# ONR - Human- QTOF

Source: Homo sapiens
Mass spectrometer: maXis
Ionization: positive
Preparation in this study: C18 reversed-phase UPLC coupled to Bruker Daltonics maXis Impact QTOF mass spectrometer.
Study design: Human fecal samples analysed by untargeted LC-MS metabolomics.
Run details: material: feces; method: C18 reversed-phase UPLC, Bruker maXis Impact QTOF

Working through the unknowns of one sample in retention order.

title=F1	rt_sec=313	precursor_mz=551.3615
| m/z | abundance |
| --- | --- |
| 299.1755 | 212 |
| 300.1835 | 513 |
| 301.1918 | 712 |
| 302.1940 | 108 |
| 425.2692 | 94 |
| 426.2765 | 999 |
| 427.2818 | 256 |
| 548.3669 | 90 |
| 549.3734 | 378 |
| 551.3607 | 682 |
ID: Best ion formula, uncertain: C32H47N4O4+.
Annotated peaks: 551.3607: precursor | 425.2692: C27H37O4+ | 301.1918: C18H25N2O2+

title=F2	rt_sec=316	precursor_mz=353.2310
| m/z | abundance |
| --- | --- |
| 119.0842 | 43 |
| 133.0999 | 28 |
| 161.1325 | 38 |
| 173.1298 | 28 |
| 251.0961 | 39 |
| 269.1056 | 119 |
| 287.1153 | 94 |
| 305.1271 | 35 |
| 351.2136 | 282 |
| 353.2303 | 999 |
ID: The ion is C18H34NaO5+. A better scan would help confirm this.

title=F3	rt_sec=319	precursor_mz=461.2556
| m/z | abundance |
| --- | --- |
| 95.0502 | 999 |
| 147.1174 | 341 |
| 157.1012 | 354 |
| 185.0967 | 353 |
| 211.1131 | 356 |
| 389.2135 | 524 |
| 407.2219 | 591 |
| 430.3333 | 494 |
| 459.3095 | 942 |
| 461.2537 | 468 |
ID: Likely formula C26H36O7 ([M+H]+, ion C26H37O7+).
Possible structures for C26H36O7 [M+H]+ (probability): Tridesacetoxykhivorin, CC1(C)C(O)CC(O)C2(C)C1CC(O)C1(C)C2CCC2(C)C(c3ccoc3)OC(=O)C3OC321, p=0.14 | CC1(C)C(O)CC(O)C2(C)C1CC(=O)C1(C)C2CCC2(C)C(c3ccoc3)OC(=O)CC21O, p=0.05 | not listed, p=0.81
Annotated peaks: 461.2537: precursor | 407.2219: C26H31O4+ (loss of 3 H2O) | 389.2135: C26H29O3+ (loss of H8O4) | 211.1131: C15H15O+ | 185.0967: C13H13O+ | 157.1012: C12H13+ | 147.1174: C11H15+ | 95.0502: C6H7O+

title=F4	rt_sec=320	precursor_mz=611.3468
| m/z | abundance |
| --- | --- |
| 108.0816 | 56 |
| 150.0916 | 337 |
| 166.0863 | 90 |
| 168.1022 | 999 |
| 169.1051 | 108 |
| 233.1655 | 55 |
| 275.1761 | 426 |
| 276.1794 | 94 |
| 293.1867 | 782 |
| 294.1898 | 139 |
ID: Best ion formula, uncertain: C33H47N4O7+. Class: Tetrapyrroles and derivatives.
Annotated peaks: 293.1867: C16H25N2O3+ | 275.1761: C16H23N2O2+ | 233.1655: C14H21N2O+ | 168.1022: C9H14NO2+ | 166.0863: C9H12NO2+ | 150.0916: C9H12NO+ | 108.0816: C7H10N+

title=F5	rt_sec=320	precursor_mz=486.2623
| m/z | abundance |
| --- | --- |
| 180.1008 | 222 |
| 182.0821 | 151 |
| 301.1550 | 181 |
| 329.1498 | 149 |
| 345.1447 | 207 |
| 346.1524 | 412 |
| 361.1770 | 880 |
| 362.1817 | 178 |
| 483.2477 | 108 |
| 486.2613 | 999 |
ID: Likely formula C26H35N3O6 ([M+H]+, ion C26H36N3O6+).
Annotated peaks: 486.2613: precursor | 345.1447: C18H21N2O5+ | 329.1498: C18H21N2O4+ | 301.1550: C17H21N2O3+ | 182.0821: C9H12NO3+ | 180.1008: C10H14NO2+

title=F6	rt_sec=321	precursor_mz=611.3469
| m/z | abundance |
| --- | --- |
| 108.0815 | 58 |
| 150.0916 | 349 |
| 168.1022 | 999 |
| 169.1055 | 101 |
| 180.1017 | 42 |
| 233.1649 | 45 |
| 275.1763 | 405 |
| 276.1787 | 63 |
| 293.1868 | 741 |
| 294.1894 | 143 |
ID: Best ion formula, uncertain: C33H47N4O7+. Class: Tetrapyrroles and derivatives.
Annotated peaks: 293.1868: C16H25N2O3+ | 275.1763: C16H23N2O2+ | 233.1649: C14H21N2O+ | 180.1017: C10H14NO2+ | 168.1022: C9H14NO2+ | 150.0916: C9H12NO+ | 108.0815: C7H10N+

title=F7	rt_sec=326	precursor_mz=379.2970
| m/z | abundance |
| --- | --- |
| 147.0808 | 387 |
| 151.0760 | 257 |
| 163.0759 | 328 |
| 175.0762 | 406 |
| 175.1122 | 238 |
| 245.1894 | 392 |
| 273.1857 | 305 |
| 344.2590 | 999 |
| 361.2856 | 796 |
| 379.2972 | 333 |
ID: Likely formula C22H38N2O3 ([M+H]+, ion C22H39N2O3+).
Annotated peaks: 379.2972: precursor | 361.2856: C22H37N2O2+ (loss of H2O) | 344.2590: C22H34NO2+ (loss of H2O + NH3) | 175.1122: C12H15O+ | 175.0762: C11H11O2+ | 163.0759: C10H11O2+ | 151.0760: C9H11O2+ | 147.0808: C10H11O+

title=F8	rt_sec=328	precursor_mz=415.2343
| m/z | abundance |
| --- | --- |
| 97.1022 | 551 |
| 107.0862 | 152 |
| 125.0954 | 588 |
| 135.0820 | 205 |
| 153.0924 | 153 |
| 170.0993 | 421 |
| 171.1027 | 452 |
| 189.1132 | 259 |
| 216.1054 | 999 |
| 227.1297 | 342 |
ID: The ion is C21H35O8+. A better scan would help confirm this.
Annotated peaks: 227.1297: C12H19O4+ | 189.1132: C9H17O4+ | 171.1027: C9H15O3+ | 153.0924: C9H13O2+ | 135.0820: C9H11O+ | 125.0954: C8H13O+ | 107.0862: C8H11+ | 97.1022: C7H13+

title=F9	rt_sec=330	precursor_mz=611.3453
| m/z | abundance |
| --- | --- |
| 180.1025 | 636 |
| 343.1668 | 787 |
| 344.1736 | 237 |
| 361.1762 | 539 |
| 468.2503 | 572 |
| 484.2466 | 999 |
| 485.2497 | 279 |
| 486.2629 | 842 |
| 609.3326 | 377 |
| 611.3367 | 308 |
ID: Likely formula C33H46N4O7 ([M+H]+, ion C33H47N4O7+). Class: Tetrapyrroles and derivatives. A better scan would help confirm this.
Annotated peaks: 180.1025: C10H14NO2+

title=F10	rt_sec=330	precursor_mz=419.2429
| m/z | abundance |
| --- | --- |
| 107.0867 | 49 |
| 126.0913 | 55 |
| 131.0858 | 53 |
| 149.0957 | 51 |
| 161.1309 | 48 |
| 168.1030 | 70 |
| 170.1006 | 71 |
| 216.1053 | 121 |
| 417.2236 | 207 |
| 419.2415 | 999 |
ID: Fragments with one fitting formula: 107.0867 C8H11+. No confident formula. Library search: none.

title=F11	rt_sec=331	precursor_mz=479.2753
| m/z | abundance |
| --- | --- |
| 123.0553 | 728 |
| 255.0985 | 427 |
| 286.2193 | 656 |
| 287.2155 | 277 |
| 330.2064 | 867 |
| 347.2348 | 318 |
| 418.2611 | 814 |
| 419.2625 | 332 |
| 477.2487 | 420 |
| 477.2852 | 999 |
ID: Neutral losses: C5H8O4 to 347.2348. No confident formula. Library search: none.

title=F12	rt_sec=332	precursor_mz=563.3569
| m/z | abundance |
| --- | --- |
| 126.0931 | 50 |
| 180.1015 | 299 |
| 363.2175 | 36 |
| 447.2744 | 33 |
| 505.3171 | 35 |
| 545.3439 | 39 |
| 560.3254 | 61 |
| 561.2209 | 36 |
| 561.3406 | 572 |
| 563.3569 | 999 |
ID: Best ion formula, uncertain: C30H52NaO8+. A better scan would help confirm this.

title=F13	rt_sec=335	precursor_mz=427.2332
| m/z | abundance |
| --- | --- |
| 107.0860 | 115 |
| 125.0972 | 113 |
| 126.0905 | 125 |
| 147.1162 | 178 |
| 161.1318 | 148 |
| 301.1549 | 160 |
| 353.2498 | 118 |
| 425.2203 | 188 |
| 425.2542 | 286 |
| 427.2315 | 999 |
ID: No confident formula. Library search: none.

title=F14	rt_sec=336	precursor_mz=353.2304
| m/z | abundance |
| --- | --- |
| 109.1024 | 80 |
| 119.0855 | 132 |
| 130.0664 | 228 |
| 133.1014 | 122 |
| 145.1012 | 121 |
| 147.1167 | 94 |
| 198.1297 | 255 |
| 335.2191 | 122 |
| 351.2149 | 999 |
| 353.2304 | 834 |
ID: Best ion formula, uncertain: C18H34NaO5+. A better scan would help confirm this.

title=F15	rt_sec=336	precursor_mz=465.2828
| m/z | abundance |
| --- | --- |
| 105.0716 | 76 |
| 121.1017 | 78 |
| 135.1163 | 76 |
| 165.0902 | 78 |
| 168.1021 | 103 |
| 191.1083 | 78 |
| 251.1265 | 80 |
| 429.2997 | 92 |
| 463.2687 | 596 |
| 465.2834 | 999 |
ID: Ranked ion formulas (unconfirmed): C21H41N2O9+ (score 0.10, explains 86%). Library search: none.

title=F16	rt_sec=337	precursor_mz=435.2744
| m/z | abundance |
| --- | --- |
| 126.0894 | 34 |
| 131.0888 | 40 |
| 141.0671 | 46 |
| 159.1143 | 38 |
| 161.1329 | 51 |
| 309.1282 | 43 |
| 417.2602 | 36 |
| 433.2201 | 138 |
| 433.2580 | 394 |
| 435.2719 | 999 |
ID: Best ion formula, uncertain: C23H40NaO6+. A better scan would help confirm this.

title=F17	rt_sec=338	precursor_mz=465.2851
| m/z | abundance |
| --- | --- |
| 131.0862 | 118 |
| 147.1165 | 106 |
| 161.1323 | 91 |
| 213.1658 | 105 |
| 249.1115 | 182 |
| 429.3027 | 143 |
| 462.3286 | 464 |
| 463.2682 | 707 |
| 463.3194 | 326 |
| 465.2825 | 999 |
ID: No confident formula. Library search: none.

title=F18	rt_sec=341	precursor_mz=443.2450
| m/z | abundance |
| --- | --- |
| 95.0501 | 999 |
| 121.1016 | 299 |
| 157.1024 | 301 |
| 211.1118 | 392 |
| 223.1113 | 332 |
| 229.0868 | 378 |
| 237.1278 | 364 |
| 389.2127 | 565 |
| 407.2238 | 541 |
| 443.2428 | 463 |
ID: Likely formula C26H34O6 ([M+H]+, ion C26H35O6+).
Possible structures for C26H34O6 [M+H]+ (probability): CC12C(=O)CC3C(C)(C1=CCC2c1ccoc1)C(O)C1OCC2(C)C(O)CC(O)C3(C)C12, p=0.18 | CC12CCC3C(C)(C(=O)CC4C(C)(C)C(O)CC(O)C34C)C1=CC(=O)OC2c1ccoc1 (in silico), p=0.03 | not listed, p=0.79
Annotated peaks: 443.2428: precursor | 407.2238: C26H31O4+ (loss of 2 H2O) | 389.2127: C26H29O3+ (loss of 3 H2O) | 237.1278: C17H17O+ | 229.0868: C14H13O3+ | 223.1113: C16H15O+ | 211.1118: C15H15O+ | 157.1024: C12H13+ | 121.1016: C9H13+ | 95.0501: C6H7O+

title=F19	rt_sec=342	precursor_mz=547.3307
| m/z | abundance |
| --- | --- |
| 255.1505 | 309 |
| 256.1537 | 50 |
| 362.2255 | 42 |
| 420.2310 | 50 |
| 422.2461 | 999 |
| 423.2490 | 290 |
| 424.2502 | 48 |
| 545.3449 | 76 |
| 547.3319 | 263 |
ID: Likely formula C32H42N4O4 ([M+H]+, ion C32H43N4O4+). Class: Tetrapyrroles and derivatives.
Annotated peaks: 547.3319: precursor | 362.2255: C23H28N3O+ | 255.1505: C16H19N2O+

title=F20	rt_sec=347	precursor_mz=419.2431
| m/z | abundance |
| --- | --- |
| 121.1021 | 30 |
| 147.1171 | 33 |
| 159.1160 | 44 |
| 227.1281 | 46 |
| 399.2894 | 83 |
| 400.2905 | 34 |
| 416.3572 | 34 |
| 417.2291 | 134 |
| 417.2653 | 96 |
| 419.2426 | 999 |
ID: Best ion formula, uncertain: C24H35O6+. A better scan would help confirm this.
Annotated peaks: 419.2426: precursor | 227.1281: C12H19O4+ | 159.1160: C12H15+ | 147.1171: C11H15+ | 121.1021: C9H13+

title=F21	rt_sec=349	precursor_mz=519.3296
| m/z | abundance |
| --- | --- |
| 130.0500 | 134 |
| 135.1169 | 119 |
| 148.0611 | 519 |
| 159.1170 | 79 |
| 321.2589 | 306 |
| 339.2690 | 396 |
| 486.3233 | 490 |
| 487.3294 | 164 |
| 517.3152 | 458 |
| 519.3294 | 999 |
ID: Neutral losses: C6H12O6 to 339.2690. No confident formula. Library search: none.

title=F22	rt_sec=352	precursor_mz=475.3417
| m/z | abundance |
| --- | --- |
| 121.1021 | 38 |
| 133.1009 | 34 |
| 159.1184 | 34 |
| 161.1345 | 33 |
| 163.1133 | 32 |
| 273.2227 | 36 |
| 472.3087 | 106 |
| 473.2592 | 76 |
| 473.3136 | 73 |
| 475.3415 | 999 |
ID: Fragments with one fitting formula: 121.1021 C9H13+. No confident formula. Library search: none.

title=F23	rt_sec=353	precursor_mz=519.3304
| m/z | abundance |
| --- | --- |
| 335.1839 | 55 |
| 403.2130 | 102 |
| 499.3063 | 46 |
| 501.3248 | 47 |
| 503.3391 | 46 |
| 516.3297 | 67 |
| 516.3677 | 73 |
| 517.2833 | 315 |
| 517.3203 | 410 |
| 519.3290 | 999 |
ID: No confident formula. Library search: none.

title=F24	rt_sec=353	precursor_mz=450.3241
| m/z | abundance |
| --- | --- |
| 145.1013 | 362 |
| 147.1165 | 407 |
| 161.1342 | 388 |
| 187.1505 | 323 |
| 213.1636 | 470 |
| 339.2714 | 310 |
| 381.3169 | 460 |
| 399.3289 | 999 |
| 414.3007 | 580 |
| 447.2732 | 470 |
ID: The ion is C26H44NO5+. Class: Steroids and steroid derivatives.
Annotated peaks: 414.3007: C26H40NO3+ (loss of 2 H2O) | 339.2714: C24H35O+ | 213.1636: C16H21+ | 187.1505: C14H19+ | 161.1342: C12H17+ | 147.1165: C11H15+ | 145.1013: C11H13+

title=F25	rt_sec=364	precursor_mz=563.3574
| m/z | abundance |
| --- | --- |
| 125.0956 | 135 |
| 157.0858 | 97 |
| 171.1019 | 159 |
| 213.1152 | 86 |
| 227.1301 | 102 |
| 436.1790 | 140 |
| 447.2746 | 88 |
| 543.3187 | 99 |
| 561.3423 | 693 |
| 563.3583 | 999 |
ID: Ranked ion formulas (unconfirmed): C32H51O8+ (score 0.22, explains 82%); C30H52NaO8+ (score 0.11, explains 85%). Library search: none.

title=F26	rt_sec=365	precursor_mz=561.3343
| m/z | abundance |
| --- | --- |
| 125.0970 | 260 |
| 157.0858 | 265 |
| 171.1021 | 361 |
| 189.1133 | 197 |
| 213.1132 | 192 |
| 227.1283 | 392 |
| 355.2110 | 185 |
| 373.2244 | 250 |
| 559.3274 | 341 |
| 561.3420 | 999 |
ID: No confident formula. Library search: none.

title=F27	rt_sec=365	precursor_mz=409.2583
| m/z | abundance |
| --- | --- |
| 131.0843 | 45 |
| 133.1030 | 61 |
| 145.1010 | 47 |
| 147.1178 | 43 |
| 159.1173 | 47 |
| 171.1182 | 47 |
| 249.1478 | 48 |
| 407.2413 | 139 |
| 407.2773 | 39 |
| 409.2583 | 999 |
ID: Best ion formula, uncertain: C21H38NaO6+. A better scan would help confirm this.
Annotated peaks: 409.2583: precursor | 249.1478: C13H22NaO3+ | 171.1182: C13H15+ | 159.1173: C12H15+ | 147.1178: C11H15+ | 133.1030: C10H13+

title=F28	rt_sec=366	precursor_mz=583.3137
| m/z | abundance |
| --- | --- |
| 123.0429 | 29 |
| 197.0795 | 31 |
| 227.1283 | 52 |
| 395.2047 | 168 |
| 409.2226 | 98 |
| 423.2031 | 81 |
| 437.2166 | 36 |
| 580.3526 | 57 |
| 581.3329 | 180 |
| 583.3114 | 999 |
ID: Likely formula C28H48O11 ([M+Na]+, ion C28H48NaO11+). A better scan would help confirm this.
Annotated peaks: 583.3114: precursor | 437.2166: C21H34NaO8+ | 423.2031: C20H32NaO8+

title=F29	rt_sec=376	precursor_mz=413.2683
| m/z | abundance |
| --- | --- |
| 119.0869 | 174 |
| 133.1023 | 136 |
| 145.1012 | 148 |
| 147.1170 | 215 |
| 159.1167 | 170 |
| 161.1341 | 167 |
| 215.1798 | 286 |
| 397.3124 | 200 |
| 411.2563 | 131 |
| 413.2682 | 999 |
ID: Likely formula C24H38O4 ([M+Na]+, ion C24H38NaO4+).
Possible structures for C24H38O4 [M+Na]+ (probability): Apocholic acid, CC(CCC(=O)O)C1CCC2=C3CCC4CC(O)CCC4(C)C3CC(O)C21C, p=0.27 | 7alpha-hydroxy-3-oxo-5beta-cholan-24-oate, CC(CCC(=O)O)C1CCC2C3C(O)CC4CC(=O)CCC4(C)C3CCC12C, p=0.18 | CC(CCC(=O)O)C1CCC2C3CC(=O)C4CC(O)CCC4(C)C3CCC12C, p=0.12 | not listed, p=0.43
Annotated peaks: 413.2682: precursor | 161.1341: C12H17+ | 147.1170: C11H15+ | 145.1012: C11H13+ | 133.1023: C10H13+ | 119.0869: C9H11+

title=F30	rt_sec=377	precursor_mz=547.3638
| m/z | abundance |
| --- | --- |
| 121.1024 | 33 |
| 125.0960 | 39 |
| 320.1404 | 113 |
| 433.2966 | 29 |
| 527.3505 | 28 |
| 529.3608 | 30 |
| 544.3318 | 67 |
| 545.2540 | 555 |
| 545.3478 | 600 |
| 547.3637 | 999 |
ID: Best ion formula, uncertain: C30H52NaO7+. A better scan would help confirm this.
